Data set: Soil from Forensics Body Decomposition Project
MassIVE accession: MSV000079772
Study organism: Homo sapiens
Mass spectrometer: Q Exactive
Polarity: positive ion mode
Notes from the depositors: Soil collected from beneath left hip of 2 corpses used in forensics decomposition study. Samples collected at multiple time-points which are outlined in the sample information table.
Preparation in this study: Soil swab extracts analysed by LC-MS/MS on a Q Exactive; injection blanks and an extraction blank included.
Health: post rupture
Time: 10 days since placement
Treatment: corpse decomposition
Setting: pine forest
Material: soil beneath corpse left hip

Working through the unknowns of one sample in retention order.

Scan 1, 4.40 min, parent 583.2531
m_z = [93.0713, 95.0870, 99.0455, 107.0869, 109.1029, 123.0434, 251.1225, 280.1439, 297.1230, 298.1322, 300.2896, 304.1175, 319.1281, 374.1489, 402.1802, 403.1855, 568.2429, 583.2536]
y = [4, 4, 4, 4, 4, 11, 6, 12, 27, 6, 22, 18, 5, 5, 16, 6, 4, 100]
Formula: undetermined. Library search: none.

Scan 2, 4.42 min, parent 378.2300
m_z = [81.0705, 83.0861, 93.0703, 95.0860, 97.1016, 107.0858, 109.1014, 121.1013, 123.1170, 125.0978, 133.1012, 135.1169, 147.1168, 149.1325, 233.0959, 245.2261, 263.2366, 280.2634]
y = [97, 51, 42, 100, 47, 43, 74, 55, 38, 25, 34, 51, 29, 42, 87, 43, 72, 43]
By mass alone: 149.1325 C11H17+, 109.1014 C8H13+, 107.0858 C8H11+, 97.1016 C7H13+, 95.0860 C7H11+, 93.0703 C7H9+, 83.0861 C6H11+, 81.0705 C6H9+. Candidate ion formulas, none certain: C21H33ClN3O+ 0.10. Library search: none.

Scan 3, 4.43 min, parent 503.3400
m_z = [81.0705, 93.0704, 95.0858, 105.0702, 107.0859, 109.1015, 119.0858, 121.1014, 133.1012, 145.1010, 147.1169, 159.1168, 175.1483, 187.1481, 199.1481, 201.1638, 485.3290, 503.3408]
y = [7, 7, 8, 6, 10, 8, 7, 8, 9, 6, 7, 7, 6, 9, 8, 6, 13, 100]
Mass differences fit H2O to 485.3290. By mass alone: 119.0858 C9H11+, 109.1015 C8H13+, 107.0859 C8H11+, 105.0702 C8H9+, 95.0858 C7H11+, 93.0704 C7H9+, 81.0705 C6H9+. Candidate ion formulas, none certain: C30H48ClN2O2+ 0.10. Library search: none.

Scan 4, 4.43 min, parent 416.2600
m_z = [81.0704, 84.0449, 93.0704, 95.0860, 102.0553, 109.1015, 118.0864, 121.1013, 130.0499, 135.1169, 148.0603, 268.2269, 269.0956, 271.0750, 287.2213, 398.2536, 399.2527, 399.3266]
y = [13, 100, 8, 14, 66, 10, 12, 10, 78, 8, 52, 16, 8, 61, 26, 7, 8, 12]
By mass alone: 130.0499 C5H8NO3+, 118.0864 C5H12NO2+, 109.1015 C8H13+, 102.0553 C4H8NO2+, 95.0860 C7H11+, 93.0704 C7H9+, 84.0449 C4H6NO+, 81.0704 C6H9+. Often a marker: 84.0449 (glutamate or glutamine fragment); isomers are possible. Formula: undetermined. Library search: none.

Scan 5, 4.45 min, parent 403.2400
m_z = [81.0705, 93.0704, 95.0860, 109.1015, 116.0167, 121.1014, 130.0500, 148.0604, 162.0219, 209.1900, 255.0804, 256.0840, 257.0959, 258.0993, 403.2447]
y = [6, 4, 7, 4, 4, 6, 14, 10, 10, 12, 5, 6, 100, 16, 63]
By mass alone: 130.0500 C5H8NO3+, 95.0860 C7H11+, 81.0705 C6H9+. Formula: undetermined. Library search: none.

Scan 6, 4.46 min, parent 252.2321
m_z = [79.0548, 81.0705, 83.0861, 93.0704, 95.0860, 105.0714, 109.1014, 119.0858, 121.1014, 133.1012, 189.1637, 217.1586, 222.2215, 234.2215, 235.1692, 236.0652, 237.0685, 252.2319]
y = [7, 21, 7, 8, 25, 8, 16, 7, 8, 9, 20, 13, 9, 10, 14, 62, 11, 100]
Mass differences fit H2O to 234.2215, CH2O to 222.2215. Fragment formulas: 189.1637 C14H21+, 95.0860 C7H11+, 81.0705 C6H9+. Ion formula probably C16H30NO+. Confidence 0.80.

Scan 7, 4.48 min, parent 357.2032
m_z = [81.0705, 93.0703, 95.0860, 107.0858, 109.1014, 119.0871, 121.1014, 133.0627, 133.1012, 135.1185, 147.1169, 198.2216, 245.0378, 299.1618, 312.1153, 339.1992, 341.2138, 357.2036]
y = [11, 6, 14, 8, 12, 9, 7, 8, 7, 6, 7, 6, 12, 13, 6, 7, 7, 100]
Assigned ions: 299.1618 C17H24NaO3+, 133.0627 C7H10NaO+, 109.1014 C8H13+, 107.0858 C8H11+, 95.0860 C7H11+, 81.0705 C6H9+. Ion formula probably C20H30NaO4+. Confidence 0.53.

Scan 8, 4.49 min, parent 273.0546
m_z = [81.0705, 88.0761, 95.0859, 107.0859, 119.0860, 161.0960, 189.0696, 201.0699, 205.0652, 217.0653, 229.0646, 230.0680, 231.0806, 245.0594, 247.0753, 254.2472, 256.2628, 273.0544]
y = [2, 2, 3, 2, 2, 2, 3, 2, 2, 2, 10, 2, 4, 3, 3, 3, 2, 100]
Mass differences fit CO to 245.0594, CO2 to 229.0646. By mass alone: 119.0860 C9H11+, 107.0859 C8H11+, 95.0859 C7H11+, 88.0761 C4H10NO+, 81.0705 C6H9+. Formula: undetermined. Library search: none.

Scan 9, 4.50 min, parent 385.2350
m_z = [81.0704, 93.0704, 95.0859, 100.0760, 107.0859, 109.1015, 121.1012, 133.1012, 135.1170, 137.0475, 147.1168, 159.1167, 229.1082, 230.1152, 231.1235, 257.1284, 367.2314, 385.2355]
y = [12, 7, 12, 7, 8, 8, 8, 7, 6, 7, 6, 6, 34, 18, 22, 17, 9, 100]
By mass alone: 109.1015 C8H13+, 107.0859 C8H11+, 95.0859 C7H11+, 93.0704 C7H9+, 81.0704 C6H9+. Formula: undetermined. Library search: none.

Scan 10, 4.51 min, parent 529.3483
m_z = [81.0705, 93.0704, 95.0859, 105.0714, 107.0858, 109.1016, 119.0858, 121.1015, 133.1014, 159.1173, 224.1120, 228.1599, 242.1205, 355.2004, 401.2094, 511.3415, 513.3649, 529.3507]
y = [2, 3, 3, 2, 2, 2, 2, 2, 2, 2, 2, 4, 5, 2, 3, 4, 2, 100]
Mass differences fit H2O to 511.3415. By mass alone: 119.0858 C9H11+, 109.1016 C8H13+, 107.0858 C8H11+, 95.0859 C7H11+, 93.0704 C7H9+, 81.0705 C6H9+. Formula: undetermined. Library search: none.

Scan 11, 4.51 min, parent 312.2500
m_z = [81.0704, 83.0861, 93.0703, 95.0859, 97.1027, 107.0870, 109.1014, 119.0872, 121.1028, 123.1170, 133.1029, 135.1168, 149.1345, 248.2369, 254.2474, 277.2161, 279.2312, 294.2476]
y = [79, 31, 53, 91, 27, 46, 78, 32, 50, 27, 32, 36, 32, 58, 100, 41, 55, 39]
By mass alone: 109.1014 C8H13+, 95.0859 C7H11+, 93.0703 C7H9+, 83.0861 C6H11+, 81.0704 C6H9+. Formula: undetermined. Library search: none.

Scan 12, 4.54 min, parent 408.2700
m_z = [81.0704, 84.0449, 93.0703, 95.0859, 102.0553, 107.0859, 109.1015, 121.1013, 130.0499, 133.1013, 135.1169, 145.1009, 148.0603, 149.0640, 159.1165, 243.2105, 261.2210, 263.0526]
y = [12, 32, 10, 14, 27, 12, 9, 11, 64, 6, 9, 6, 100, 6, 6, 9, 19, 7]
By mass alone: 130.0499 C5H8NO3+, 109.1015 C8H13+, 107.0859 C8H11+, 102.0553 C4H8NO2+, 95.0859 C7H11+, 93.0703 C7H9+, 84.0449 C4H6NO+, 81.0704 C6H9+. Often a marker: 84.0449 (glutamate or glutamine fragment); isomers are possible. Formula: undetermined. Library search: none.

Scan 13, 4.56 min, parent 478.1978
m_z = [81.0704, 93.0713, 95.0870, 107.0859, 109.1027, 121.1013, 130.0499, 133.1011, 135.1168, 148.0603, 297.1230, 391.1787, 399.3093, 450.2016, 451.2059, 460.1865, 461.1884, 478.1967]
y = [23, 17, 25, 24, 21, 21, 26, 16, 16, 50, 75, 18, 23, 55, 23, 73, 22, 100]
Mass differences fit H2O to 460.1865. By mass alone: 130.0499 C5H8NO3+, 107.0859 C8H11+, 81.0704 C6H9+. Candidate ion formulas, none certain: C26H28N3O6+ 0.52. Top candidate: [M+H]+ of C26H27N3O6. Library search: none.

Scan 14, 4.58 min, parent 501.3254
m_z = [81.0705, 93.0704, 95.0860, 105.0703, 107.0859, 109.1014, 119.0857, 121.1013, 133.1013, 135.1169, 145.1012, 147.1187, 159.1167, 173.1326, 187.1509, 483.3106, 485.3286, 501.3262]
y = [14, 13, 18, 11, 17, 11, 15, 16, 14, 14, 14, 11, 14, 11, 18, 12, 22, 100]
By mass alone: 173.1326 C13H17+, 119.0857 C9H11+, 109.1014 C8H13+, 107.0859 C8H11+, 105.0703 C8H9+, 95.0860 C7H11+, 93.0704 C7H9+, 81.0705 C6H9+. Formula: undetermined. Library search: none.

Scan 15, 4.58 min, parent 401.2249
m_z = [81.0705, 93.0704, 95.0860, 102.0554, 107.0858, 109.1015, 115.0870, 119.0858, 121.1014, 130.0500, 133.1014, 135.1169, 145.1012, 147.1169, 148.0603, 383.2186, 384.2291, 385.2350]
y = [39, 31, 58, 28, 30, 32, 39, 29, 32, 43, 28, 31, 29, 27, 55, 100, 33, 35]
By mass alone: 130.0500 C5H8NO3+, 119.0858 C9H11+, 115.0870 C5H11N2O+, 109.1015 C8H13+, 107.0858 C8H11+, 95.0860 C7H11+, 93.0704 C7H9+, 81.0705 C6H9+. Formula: undetermined. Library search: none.

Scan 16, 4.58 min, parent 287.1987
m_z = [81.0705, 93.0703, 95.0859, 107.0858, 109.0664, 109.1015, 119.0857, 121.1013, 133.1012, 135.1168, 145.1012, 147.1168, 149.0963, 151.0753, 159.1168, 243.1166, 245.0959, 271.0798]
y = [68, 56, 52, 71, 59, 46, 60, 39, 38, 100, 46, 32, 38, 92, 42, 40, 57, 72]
By mass alone: 119.0857 C9H11+, 109.1015 C8H13+, 107.0858 C8H11+, 95.0859 C7H11+, 93.0703 C7H9+, 81.0705 C6H9+. Formula: undetermined. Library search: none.

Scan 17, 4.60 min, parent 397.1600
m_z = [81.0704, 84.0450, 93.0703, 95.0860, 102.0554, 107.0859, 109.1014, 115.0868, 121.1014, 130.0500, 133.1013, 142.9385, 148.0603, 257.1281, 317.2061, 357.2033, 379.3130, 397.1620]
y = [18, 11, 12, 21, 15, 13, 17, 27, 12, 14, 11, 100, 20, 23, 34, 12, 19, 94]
Mass differences fit SO3 to 317.2061. By mass alone: 130.0500 C5H8NO3+, 115.0868 C5H11N2O+, 109.1014 C8H13+, 107.0859 C8H11+, 102.0554 C4H8NO2+, 95.0860 C7H11+, 93.0703 C7H9+, 81.0704 C6H9+. Formula: undetermined. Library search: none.

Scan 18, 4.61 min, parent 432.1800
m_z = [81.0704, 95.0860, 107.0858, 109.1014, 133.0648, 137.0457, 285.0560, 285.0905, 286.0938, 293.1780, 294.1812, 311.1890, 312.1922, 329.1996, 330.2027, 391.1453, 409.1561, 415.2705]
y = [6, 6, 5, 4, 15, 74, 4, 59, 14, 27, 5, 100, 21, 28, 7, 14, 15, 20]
By mass alone: 107.0858 C8H11+, 95.0860 C7H11+, 81.0704 C6H9+. Formula: undetermined. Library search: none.

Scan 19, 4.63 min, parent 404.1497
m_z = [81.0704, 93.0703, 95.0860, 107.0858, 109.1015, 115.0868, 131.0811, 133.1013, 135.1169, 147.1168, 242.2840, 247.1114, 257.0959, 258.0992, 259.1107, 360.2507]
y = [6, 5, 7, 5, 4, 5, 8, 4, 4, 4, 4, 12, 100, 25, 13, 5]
By mass alone: 131.0811 C5H11N2O2+, 115.0868 C5H11N2O+, 107.0858 C8H11+, 95.0860 C7H11+, 81.0704 C6H9+. Formula: undetermined. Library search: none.

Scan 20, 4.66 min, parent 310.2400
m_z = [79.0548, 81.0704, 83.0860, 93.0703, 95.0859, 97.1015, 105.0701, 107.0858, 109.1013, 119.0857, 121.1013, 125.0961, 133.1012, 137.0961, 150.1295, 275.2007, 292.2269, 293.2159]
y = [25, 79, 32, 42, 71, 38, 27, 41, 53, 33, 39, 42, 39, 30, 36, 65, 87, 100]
Mass differences fit NH3 to 293.2159. By mass alone: 109.1013 C8H13+, 107.0858 C8H11+, 105.0701 C8H9+, 97.1015 C7H13+, 95.0859 C7H11+, 93.0703 C7H9+, 83.0860 C6H11+, 81.0704 C6H9+. Formula: undetermined. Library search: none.

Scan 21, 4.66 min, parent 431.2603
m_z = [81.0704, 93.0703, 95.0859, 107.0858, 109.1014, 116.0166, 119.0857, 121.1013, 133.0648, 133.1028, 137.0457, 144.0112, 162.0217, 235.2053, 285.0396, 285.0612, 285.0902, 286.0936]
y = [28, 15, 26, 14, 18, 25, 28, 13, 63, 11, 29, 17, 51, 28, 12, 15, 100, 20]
By mass alone: 119.0857 C9H11+, 109.1014 C8H13+, 107.0858 C8H11+, 95.0859 C7H11+, 93.0703 C7H9+, 81.0704 C6H9+. Formula: undetermined. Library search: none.

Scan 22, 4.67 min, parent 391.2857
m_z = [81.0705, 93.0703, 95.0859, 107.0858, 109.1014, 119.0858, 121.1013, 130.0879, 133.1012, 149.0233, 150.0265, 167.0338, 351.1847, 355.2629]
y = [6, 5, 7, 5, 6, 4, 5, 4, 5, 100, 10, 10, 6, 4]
C24H39O4+; most likely C24H38O4 as [M+H]+. No structure assigned. Confidence 0.86.
Ranked candidates for C24H38O4 [M+H]+: 7alpha-hydroxy-3-oxo-5beta-cholan-24-oate, CC(CCC(=O)O)C1CCC2C3C(O)CC4CC(=O)CCC4(C)C3CCC12C: 15%; Dioctyl Phthalate, CCCCCCCCOC(=O)c1ccccc1C(=O)OCCCCCCCC: 4%; CCCCCCC(C)OC(=O)c1ccccc1C(=O)OC(C)CCCCCC: 4%; something else: 77%

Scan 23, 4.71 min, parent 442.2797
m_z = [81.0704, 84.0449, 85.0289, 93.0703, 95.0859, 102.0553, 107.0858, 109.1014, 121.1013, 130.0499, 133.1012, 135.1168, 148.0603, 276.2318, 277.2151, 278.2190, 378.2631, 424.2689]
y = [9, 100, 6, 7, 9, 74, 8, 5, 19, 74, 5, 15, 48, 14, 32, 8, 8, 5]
C23H40NO7+; most likely C23H39NO7 as [M+H]+. No structure assigned. Class: Carboxylic acids and derivatives. Confidence 0.73.

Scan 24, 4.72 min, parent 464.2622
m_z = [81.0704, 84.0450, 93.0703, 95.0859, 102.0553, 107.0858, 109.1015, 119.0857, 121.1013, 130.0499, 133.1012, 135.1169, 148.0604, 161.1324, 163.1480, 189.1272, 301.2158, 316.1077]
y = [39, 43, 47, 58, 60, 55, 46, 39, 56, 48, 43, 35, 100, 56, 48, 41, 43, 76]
By mass alone: 163.1480 C12H19+, 161.1324 C12H17+, 130.0499 C5H8NO3+, 109.1015 C8H13+, 107.0858 C8H11+, 102.0553 C4H8NO2+, 95.0859 C7H11+, 93.0703 C7H9+. Formula: undetermined. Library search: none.

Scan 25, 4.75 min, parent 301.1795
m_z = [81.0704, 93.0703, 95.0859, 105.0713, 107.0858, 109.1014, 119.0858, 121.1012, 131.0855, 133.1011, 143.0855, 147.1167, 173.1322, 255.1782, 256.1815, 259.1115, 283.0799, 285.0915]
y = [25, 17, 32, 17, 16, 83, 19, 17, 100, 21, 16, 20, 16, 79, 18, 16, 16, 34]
By mass alone: 143.0855 C11H11+, 131.0855 C10H11+, 119.0858 C9H11+, 109.1014 C8H13+, 107.0858 C8H11+, 95.0859 C7H11+, 93.0703 C7H9+, 81.0704 C6H9+. Formula: undetermined. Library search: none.
